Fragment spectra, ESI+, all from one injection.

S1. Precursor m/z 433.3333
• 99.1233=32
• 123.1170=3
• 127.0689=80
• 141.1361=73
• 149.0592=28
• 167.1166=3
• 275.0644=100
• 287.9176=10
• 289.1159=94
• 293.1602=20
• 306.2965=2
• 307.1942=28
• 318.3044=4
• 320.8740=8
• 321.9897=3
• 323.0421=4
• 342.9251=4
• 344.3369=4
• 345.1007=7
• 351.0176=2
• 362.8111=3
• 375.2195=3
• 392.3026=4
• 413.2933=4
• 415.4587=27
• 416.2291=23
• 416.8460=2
Ion formula probably C27H45O4+. This scan alone may not settle the call. Some main peaks are unassigned, so the spectrum may be mixed. RT = 14.8 min

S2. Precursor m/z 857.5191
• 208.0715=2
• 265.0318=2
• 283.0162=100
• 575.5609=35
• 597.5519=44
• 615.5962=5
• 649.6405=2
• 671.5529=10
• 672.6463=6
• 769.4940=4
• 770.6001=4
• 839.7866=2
Probably PI 34:2, C43H79O13P, as [M+Na]+. This scan alone may not settle the call. Estimated probability 0.75. RT = 15.0 min

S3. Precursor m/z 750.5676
• 183.9751=38
• 478.2950=48 C23H45NO7P+
• 496.2833=100
• 496.9439=4
• 691.4006=5
• 732.4780=8
Ion formula probably C40H81NO9P+. This scan alone may not settle the call. Estimated probability 0.83. RT = 15.3 min

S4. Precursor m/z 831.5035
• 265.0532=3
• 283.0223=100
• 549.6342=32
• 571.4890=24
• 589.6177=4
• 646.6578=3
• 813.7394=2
Tentatively the lipid PI 32:1 (C41H77O13P, [M+Na]+). Estimated probability 0.65. RT = 14.8 min

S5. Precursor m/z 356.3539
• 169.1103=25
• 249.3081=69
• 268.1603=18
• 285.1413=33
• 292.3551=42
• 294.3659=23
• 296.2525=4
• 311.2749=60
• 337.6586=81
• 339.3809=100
Ion formula probably C22H46NO2+. Some main peaks are unassigned, so the spectrum may be mixed. RT = 15.4 min

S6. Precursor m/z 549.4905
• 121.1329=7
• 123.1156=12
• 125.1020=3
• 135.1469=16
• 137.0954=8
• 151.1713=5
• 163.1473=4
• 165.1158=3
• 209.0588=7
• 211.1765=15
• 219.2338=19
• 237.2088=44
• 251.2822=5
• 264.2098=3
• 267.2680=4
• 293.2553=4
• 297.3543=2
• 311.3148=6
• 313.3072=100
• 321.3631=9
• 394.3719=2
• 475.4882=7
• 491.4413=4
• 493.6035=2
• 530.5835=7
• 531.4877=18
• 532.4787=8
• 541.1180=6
Composition C35H65O4+; not identified further. This scan alone may not settle the call. RT = 15.1 min

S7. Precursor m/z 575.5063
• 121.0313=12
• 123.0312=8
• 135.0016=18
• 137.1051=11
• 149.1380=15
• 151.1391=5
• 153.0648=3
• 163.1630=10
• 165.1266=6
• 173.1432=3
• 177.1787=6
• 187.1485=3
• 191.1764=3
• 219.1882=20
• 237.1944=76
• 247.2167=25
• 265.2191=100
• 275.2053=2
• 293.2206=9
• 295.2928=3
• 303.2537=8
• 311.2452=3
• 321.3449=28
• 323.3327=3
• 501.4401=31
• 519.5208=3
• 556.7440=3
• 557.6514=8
Ion formula probably C37H67O4+. This scan alone may not settle the call. Some main peaks are unassigned, so the spectrum may be mixed. RT = 14.9 min

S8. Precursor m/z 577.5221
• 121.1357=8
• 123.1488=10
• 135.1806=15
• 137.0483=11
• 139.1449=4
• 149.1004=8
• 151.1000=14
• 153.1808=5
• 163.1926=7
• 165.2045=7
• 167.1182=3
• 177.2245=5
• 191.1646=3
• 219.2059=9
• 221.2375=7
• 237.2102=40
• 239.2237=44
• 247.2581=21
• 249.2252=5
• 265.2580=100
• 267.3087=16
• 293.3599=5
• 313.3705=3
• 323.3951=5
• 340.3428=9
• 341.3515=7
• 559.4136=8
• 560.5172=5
Ion formula probably C37H69O4+. This scan alone may not settle the call. Some main peaks are unassigned, so the spectrum may be mixed. RT = 15.5 min

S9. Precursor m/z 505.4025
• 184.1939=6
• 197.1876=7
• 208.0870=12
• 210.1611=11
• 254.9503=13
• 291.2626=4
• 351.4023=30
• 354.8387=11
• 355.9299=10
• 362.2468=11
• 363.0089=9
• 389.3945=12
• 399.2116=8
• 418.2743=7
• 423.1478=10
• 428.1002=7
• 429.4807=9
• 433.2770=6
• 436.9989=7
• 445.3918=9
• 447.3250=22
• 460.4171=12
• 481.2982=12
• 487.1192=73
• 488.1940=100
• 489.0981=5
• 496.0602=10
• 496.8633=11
Ion formula probably C30H53N2O4+. This scan alone may not settle the call. Some main peaks are unassigned, so the spectrum may be mixed. RT = 15.1 min

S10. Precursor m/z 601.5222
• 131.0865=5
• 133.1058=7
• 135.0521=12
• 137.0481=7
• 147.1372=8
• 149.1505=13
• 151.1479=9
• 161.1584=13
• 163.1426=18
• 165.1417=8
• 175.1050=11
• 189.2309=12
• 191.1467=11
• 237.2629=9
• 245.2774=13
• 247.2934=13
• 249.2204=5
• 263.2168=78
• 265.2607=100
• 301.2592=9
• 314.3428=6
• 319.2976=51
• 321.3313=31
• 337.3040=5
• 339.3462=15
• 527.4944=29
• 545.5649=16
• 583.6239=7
Ion formula probably C39H69O4+. This scan alone may not settle the call. Some main peaks are unassigned, so the spectrum may be mixed. RT = 15.5 min

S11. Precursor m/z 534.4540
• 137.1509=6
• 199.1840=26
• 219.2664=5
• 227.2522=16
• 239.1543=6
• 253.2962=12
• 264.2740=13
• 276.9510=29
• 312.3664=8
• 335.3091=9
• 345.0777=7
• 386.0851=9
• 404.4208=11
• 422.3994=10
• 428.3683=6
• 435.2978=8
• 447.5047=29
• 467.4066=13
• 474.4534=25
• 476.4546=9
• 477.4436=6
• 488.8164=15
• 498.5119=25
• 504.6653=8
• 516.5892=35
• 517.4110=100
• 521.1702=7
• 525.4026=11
Ion formula probably C33H60NO4+. Some main peaks are unassigned, so the spectrum may be mixed. RT = 15.3 min

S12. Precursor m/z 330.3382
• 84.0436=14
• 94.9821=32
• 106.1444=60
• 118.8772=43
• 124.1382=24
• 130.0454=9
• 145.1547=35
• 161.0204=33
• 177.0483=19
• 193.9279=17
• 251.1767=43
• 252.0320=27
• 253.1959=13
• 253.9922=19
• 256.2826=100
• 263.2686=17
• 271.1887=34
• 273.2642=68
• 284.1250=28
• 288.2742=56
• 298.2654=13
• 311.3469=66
Ion formula probably C20H44NO2+. Some main peaks are unassigned, so the spectrum may be mixed. RT = 15.0 min

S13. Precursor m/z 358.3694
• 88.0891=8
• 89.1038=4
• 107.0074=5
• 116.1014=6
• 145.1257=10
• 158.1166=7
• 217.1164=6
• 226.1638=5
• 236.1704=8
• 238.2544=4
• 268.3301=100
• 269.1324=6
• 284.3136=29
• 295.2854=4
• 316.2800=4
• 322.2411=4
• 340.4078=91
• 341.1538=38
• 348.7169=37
Ion formula probably C22H48NO2+. RT = 15.3 min

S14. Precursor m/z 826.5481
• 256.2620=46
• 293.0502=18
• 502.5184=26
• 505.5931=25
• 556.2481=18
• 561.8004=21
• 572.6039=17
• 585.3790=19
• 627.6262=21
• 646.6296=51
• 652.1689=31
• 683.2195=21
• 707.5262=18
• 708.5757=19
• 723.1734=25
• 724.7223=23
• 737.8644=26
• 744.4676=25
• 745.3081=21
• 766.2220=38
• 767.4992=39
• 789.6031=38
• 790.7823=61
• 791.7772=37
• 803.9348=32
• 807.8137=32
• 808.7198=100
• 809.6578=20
Ion formula probably C41H81NO13P+. Another ion of the same compound would help confirm this. Some main peaks are unassigned, so the spectrum may be mixed. RT = 14.8 min

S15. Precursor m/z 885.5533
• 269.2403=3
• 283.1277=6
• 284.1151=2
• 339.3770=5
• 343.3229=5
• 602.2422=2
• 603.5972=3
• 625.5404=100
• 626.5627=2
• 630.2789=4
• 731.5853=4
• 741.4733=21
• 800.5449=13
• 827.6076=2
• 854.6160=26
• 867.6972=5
Ion formula probably C47H82O13P+. This scan alone may not settle the call. RT = 15.5 min

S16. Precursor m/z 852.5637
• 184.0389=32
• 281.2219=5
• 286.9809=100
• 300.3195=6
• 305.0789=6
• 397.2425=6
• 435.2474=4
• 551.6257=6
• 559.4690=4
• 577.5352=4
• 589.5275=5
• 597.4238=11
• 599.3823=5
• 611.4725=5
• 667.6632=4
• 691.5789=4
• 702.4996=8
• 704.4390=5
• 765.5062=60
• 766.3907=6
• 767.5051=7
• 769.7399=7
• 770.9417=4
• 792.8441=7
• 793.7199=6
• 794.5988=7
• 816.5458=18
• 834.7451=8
Ion formula probably C43H83NO13P+. Another ion of the same compound would help confirm this. RT = 15.1 min

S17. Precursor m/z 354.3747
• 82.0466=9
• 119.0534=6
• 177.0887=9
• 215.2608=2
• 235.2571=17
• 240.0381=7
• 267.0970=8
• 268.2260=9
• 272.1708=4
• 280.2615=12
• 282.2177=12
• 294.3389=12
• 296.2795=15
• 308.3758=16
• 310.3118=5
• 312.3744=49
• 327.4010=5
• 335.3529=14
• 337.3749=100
Ion formula probably C23H48NO+. This scan alone may not settle the call. RT = 15.0 min

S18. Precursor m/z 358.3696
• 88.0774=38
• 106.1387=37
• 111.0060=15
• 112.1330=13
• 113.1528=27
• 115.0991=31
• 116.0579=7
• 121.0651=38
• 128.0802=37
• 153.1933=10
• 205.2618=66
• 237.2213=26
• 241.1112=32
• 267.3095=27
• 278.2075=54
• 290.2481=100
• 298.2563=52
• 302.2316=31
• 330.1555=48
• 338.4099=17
Ion formula probably C22H48NO2+. RT = 14.9 min

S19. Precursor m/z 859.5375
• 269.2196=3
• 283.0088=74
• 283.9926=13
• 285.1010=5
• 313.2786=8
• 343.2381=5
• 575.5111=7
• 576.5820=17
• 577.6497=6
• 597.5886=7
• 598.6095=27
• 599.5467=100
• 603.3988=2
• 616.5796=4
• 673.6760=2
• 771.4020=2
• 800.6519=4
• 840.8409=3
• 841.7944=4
Ion formula probably C45H80O13P+. This scan alone may not settle the call. RT = 15.1 min

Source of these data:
Organism: Homo sapiens
Acquired on: LTQ Orbitrap Velos
Study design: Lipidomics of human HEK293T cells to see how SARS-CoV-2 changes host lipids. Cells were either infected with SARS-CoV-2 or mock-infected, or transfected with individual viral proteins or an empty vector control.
Run details: material: cells; strain: HEK293T; treatment: viral protein NSP5 plasmid; time: 48 h
Title: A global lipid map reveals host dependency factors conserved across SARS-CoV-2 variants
